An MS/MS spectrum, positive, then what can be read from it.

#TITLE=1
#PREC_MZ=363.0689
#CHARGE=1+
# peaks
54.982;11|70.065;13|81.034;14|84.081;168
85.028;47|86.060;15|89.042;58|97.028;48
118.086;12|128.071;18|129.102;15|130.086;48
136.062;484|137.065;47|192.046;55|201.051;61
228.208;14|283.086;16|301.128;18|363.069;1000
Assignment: Low-mass fragments fit 85.028 C4H5O2+, 84.081 C5H10N+. Formula: undetermined. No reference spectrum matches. Retention time: 17 s.

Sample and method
Organism or sample type: Rattus norvegicus
Acquired on: Q Exactive
Preparation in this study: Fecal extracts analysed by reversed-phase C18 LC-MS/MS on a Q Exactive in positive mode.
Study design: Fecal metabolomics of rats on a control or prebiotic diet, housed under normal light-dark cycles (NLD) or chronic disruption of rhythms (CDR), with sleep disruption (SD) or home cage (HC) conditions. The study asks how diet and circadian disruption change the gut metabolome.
This injection: material: feces; treatment: prebiotic diet
Study: ONR Primary - Rat - fecal
Tags: ONR, Stool, metabolomics, sleep, GNPS
Repository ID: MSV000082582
